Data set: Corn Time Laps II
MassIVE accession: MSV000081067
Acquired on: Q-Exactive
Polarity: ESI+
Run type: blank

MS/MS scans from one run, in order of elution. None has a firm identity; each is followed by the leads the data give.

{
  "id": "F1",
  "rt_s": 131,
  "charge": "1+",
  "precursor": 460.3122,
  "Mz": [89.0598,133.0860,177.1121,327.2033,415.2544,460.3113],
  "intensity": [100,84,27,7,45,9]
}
Tentatively PEG-10EO, CCOCCOCCOCCOCCOCCOCCOCCOCCOCCO (C20H42O10, [M+NH4]+).
Annotated peaks: 89.0598: C4H9O2+; 133.0860: C6H13O3+; 177.1121: C8H17O4+; 327.2033: C14H31O8+; 415.2544: C18H39O10+ (C2H7N lost); 460.3113: precursor
Ranked candidates for C20H42O10 [M+NH4]+: PEG-10EO, CCOCCOCCOCCOCCOCCOCCOCCOCCOCCO (0.54); not listed (0.46)

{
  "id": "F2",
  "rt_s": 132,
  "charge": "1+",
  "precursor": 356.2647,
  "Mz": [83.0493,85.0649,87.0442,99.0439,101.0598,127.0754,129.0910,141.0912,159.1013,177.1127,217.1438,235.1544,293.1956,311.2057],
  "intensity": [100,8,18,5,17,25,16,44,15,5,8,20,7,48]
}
Ion C16H38NO7+, likely [M+NH4]+ of C16H34O7; structure open.
Annotated peaks: 83.0493: C5H7O+; 85.0649: C5H9O+; 87.0442: C4H7O2+; 99.0439: C5H7O2+; 101.0598: C5H9O2+; 127.0754: C7H11O2+; 129.0910: C7H13O2+; 141.0912: C8H13O2+; 159.1013: C8H15O3+; 177.1127: C8H17O4+; 293.1956: C14H29O6+ (C2H9NO lost); 311.2057: C14H31O7+ (C2H7N lost)

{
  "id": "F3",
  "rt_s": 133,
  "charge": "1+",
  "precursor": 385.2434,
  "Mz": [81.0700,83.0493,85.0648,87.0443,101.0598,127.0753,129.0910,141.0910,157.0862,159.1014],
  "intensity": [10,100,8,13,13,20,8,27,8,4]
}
Ion C17H37O9+, likely [M+H]+ of C17H36O9; structure open.
Annotated peaks: 81.0700: C6H9+; 83.0493: C5H7O+; 85.0648: C5H9O+; 87.0443: C4H7O2+; 101.0598: C5H9O2+; 127.0753: C7H11O2+; 129.0910: C7H13O2+; 141.0910: C8H13O2+; 157.0862: C8H13O3+; 159.1014: C8H15O3+

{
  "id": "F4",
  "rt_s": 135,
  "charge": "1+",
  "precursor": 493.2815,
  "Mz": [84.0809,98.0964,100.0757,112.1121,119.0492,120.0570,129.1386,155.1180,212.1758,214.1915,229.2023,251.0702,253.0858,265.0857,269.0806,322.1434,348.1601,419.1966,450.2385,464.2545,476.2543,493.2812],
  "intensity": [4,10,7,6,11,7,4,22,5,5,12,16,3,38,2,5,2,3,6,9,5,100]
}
Tentatively O=C1C2c3cc(ccc3OC2c2ccc(O)cc2)C2CC(O)=NCCCN1CCCCNCCCN2 or a related isomer (C28H36N4O4, [M+H]+).
Annotated peaks: 84.0809: C5H10N+; 98.0964: C6H12N+; 100.0757: C5H10NO+; 112.1121: C7H14N+; 119.0492: C8H7O+; 120.0570: C8H8O+•; 129.1386: C7H17N2+; 155.1180: C8H15N2O+; 212.1758: C11H22N3O+; 214.1915: C11H24N3O+; 229.2023: C11H25N4O+; 251.0702: C16H11O3+; 253.0858: C16H13O3+; 265.0857: C17H13O3+; 322.1434: C20H20NO3+; 348.1601: C22H22NO3+; 419.1966: C25H27N2O4+ (C3H10N2 lost); 450.2385: C26H32N3O4+ (C2H5N lost); 464.2545: C27H34N3O4+ (CH3N lost); 476.2543: C28H34N3O4+ (NH3 lost); 493.2812: precursor
Ranked candidates for C28H36N4O4 [M+H]+: O=C1C2c3cc(ccc3OC2c2ccc(O)cc2)C2CC(O)=NCCCN1CCCCNCCCN2 (0.35); O=C1CC2NCCCNCCCCN(CCCN1)C(=O)C=Cc1ccc(O)c(c1)Oc1ccc2cc1 (0.12); O=C1CC2NCCCNCCCCN(CCCN1)C(=O)C1c3c(cccc32)OC1c1ccc(O)cc1 (0.11); O=C1CC2NCCCCNCCCN(CCCN1)C(=O)C1c3cc2ccc3OC1c1ccc(O)cc1 (0.06); not listed (0.36)

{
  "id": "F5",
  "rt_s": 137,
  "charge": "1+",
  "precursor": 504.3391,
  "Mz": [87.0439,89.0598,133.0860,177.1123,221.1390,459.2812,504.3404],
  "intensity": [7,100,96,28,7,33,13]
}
Tentatively CCOCCOCCOCCOCCOCCOCCOCCOCCOCCOCCO (C22H46O11, [M+NH4]+).
Annotated peaks: 87.0439: C4H7O2+; 89.0598: C4H9O2+; 133.0860: C6H13O3+; 177.1123: C8H17O4+; 221.1390: C10H21O5+; 459.2812: C20H43O11+ (C2H7N lost); 504.3404: precursor
Ranked candidates for C22H46O11 [M+NH4]+: CCOCCOCCOCCOCCOCCOCCOCCOCCOCCOCCO (0.64); OCCOCCOCCOCCOCCCCOCCOCCOCCOCCOCCO (0.03); not listed (0.33)

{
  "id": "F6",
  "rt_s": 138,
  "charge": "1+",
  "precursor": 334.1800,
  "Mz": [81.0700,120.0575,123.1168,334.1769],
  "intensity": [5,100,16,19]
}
Ion C16H29ClNO4+, likely [M+H]+ of C16H28ClNO4; structure open.
Annotated peaks: 81.0700: C6H9+; 120.0575: C5H11ClN+; 123.1168: C9H15+; 334.1769: precursor
Ranked candidates for C16H28ClNO4 [M+H]+: CC1(C)CC(OC(=O)CCCC(=O)O)CC(C)(C)N1CCCl (in silico) (0.14); not listed (0.86)

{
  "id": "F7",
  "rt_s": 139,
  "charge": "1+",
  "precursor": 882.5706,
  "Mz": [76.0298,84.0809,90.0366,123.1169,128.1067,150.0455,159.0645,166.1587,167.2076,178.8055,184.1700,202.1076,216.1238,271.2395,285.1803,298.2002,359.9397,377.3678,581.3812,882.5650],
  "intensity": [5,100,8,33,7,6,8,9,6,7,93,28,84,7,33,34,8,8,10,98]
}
Low-mass fragments fit 166.1587 C11H20N+, 123.1169 C9H15+, 84.0809 C5H10N+. Possible markers: 84.0809 (lysine or pipecolate immonium).

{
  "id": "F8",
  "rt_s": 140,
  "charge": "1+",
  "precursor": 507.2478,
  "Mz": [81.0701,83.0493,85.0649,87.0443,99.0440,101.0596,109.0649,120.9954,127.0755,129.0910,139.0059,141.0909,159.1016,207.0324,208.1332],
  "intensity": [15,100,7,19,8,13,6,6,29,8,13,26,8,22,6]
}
Low-mass fragments fit 87.0443 C4H7O2+, 81.0701 C6H9+.

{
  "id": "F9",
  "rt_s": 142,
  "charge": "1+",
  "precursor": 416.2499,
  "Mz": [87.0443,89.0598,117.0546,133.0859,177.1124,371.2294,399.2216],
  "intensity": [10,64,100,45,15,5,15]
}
Tentatively COC(=O)COCCOCCOCCOCCOCCOCCOCCO or a related isomer (C17H34O10, [M+NH4]+).
Annotated peaks: 87.0443: C4H7O2+; 89.0598: C4H9O2+; 117.0546: C5H9O3+; 133.0859: C6H13O3+; 177.1124: C8H17O4+; 371.2294: C16H35O9+ (CH3NO lost); 399.2216: C17H35O10+ (NH3 lost)
Ranked candidates for C17H34O10 [M+NH4]+: COC(=O)COCCOCCOCCOCCOCCOCCOCCO (0.38); not listed (0.62)

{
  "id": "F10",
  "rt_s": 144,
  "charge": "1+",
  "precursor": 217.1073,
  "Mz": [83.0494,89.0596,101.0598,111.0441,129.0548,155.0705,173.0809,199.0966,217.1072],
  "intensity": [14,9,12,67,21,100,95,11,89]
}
Tentatively Lactone G (AA-DEG), O=C1CCCCC(=O)OCCOCCO1 (C10H16O5, [M+H]+).
Annotated peaks: 83.0494: C5H7O+; 89.0596: C4H9O2+; 101.0598: C5H9O2+; 111.0441: C6H7O2+; 129.0548: C6H9O3+ (C4H8O2 lost); 155.0705: C8H11O3+ (C2H6O2 lost); 173.0809: C8H13O4+ (C2H4O lost); 199.0966: C10H15O4+ (H2O lost); 217.1072: precursor
Ranked candidates for C10H16O5 [M+H]+: Lactone G (AA-DEG), O=C1CCCCC(=O)OCCOCCO1 (0.62); not listed (0.38)

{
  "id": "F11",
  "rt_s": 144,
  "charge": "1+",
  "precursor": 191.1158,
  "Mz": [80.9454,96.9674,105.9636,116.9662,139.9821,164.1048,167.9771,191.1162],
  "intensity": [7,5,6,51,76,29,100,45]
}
Composition C9H16N2NaO+; not identified further. Another ion of the same compound would help confirm this. Some main peaks are unassigned, so the spectrum may be mixed.

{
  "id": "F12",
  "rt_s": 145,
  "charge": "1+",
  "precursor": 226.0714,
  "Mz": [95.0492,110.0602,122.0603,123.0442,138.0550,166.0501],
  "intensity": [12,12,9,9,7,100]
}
Tentatively HDMBOA, COc1ccc2c(c1)OC(O)C(=O)N2OC (C10H11NO5, [M+H]+).
Annotated peaks: 95.0492: C6H7O+; 110.0602: C6H8NO+; 122.0603: C7H8NO+; 123.0442: C7H7O2+; 138.0550: C7H8NO2+ (C3H4O3 lost); 166.0501: C8H8NO3+ (C2H4O2 lost)
Ranked candidates for C10H11NO5 [M+H]+: HDMBOA, COc1ccc2c(c1)OC(O)C(=O)N2OC (0.66); 4-hydroxy-2,7-dimethoxy-1,4-benzoxazin-3-one, COc1ccc2c(c1)OC(OC)C(=O)N2O (0.04); COC(=O)C(=O)Nc1cc(OC)ccc1O (in silico) (0.03); not listed (0.27)

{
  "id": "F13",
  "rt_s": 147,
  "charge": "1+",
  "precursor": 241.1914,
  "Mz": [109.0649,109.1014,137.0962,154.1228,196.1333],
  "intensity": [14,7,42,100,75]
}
Ion C13H25N2O2+, likely [M+H]+ of C13H24N2O2; structure open.
Annotated peaks: 109.0649: C7H9O+; 109.1014: C8H13+; 137.0962: C9H13O+; 154.1228: C9H16NO+ (C4H9NO lost); 196.1333: C11H18NO2+ (C2H7N lost)

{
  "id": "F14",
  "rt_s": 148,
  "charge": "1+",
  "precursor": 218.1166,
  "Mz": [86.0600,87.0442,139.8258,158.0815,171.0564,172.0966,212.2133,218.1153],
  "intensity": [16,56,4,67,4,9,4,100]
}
Composition C11H17NNaO2+; not identified further. Another ion of the same compound would help confirm this.

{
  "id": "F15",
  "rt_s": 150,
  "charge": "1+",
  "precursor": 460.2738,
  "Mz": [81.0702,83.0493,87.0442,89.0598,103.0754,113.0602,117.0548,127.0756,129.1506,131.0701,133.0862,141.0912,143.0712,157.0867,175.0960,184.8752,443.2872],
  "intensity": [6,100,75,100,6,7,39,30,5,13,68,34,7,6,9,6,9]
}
Best ion formula, uncertain: C19H42NO11+.
Annotated peaks: 81.0702: C6H9+; 83.0493: C5H7O+; 87.0442: C4H7O2+; 89.0598: C4H9O2+; 103.0754: C5H11O2+; 113.0602: C6H9O2+; 117.0548: C5H9O3+; 127.0756: C7H11O2+; 131.0701: C6H11O3+; 133.0862: C6H13O3+; 141.0912: C8H13O2+; 143.0712: C7H11O3+; 157.0867: C8H13O3+; 175.0960: C8H15O4+
Ranked candidates for C19H38O11 [M+NH4]+: O=C(O)CCOCCOCCOCCOCCOCCOCCOCCOCCO (0.32); COC(=O)COCCOCCOCCOCCOCCOCCOCCOCCO (0.08); not listed (0.60)

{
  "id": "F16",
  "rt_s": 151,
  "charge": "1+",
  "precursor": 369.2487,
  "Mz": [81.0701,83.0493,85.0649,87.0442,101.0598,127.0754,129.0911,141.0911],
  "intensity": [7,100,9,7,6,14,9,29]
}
Ion C17H37O8+, likely [M+H]+ of C17H36O8; structure open.
Annotated peaks: 81.0701: C6H9+; 83.0493: C5H7O+; 85.0649: C5H9O+; 87.0442: C4H7O2+; 101.0598: C5H9O2+; 127.0754: C7H11O2+; 129.0911: C7H13O2+; 141.0911: C8H13O2+
Ranked candidates for C17H36O8 [M+H]+: pentaerythritol propoxylate (5/4 PO/OH), CC(O)COCC(COCC(C)O)(COCC(C)O)COCC(C)O (0.30); OCCCOCC(COCCCO)(COCCCO)COCCCO (0.14); COCCOCC(COCCOC)(COCCOC)COCCOC (0.04); CC(CO)OCC(COC(C)CO)(COC(C)CO)COC(C)CO (0.03); not listed (0.49)

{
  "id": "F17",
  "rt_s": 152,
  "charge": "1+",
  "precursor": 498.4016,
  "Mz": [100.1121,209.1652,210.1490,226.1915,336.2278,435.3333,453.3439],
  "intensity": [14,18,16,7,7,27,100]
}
Best ion formula, uncertain: C25H56NO8+. This spectrum alone may not be enough to confirm it.
Annotated peaks: 210.1490: C12H20NO2+; 435.3333: C23H47O7+ (C2H9NO lost); 453.3439: C23H49O8+ (C2H7N lost)
Ranked candidates for C25H52O8 [M+NH4]+: CCCCCCCCCCCOCCOCCOCCOCCOCCOCCOCCO (0.35); not listed (0.65)

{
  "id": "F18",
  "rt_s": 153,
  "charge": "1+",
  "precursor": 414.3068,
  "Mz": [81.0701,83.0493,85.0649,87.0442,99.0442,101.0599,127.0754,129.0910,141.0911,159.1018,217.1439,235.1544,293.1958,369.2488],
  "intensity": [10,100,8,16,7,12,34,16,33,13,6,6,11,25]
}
Best ion formula, uncertain: C19H44NO8+.
Annotated peaks: 81.0701: C6H9+; 83.0493: C5H7O+; 85.0649: C5H9O+; 87.0442: C4H7O2+; 99.0442: C5H7O2+; 101.0599: C5H9O2+; 127.0754: C7H11O2+; 129.0910: C7H13O2+; 141.0911: C8H13O2+; 159.1018: C8H15O3+; 217.1439: C11H21O4+; 369.2488: C17H37O8+ (C2H7N lost)

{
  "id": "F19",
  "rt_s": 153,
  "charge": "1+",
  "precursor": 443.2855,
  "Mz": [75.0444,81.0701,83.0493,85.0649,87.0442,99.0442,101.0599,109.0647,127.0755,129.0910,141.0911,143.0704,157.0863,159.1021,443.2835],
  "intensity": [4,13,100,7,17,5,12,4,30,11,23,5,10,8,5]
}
Best ion formula, uncertain: C20H43O10+.
Annotated peaks: 75.0444: C3H7O2+; 81.0701: C6H9+; 83.0493: C5H7O+; 85.0649: C5H9O+; 87.0442: C4H7O2+; 99.0442: C5H7O2+; 101.0599: C5H9O2+; 109.0647: C7H9O+; 127.0755: C7H11O2+; 129.0910: C7H13O2+; 141.0911: C8H13O2+; 143.0704: C7H11O3+; 157.0863: C8H13O3+; 159.1021: C8H15O3+; 443.2835: precursor

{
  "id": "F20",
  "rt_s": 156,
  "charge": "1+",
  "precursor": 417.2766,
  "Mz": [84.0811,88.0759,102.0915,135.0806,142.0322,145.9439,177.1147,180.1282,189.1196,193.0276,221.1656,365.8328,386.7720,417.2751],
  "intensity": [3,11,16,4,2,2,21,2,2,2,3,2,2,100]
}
Low-mass fragments fit 88.0759 C4H10NO+, 84.0811 C5H10N+. Possible markers: 84.0811 (lysine or pipecolate immonium).

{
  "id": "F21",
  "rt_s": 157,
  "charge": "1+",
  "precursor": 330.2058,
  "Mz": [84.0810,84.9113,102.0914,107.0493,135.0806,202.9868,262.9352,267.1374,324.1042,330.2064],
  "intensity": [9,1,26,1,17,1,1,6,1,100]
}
Tentatively CN(C)CC(O)COc1ccc(C(C)(C)c2ccc(O)cc2)cc1 or a related isomer (C20H27NO3, [M+H]+).
Annotated peaks: 84.0810: C5H10N+; 102.0914: C5H12NO+; 107.0493: C7H7O+; 135.0806: C9H11O+; 267.1374: C18H19O2+ (C2H9NO lost); 330.2064: precursor
Ranked candidates for C20H27NO3 [M+H]+: CN(C)CC(O)COc1ccc(C(C)(C)c2ccc(O)cc2)cc1 (0.19); CCNCC(O)COc1ccc(C(C)(C)c2ccc(O)cc2)cc1 (in silico) (0.07); not listed (0.74)

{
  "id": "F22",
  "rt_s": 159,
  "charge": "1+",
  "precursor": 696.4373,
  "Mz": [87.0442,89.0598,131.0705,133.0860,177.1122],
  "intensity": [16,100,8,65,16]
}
Likely HO-PEG15-OH, OCCOCCOCCOCCOCCOCCOCCOCCOCCOCCOCCOCCOCCOCCOCCO (C30H62O16, [M+NH4]+). Class: Organooxygen compounds.
Annotated peaks: 87.0442: C4H7O2+; 89.0598: C4H9O2+ from *CCOCCO; 131.0705: C6H11O3+; 133.0860: C6H13O3+ from *CCOCCOCCO; 177.1122: C8H17O4+ from *CCOCCOCCOCCO
Ranked candidates for C30H62O16 [M+NH4]+: HO-PEG15-OH, OCCOCCOCCOCCOCCOCCOCCOCCOCCOCCOCCOCCOCCOCCOCCO (0.89); not listed (0.11)
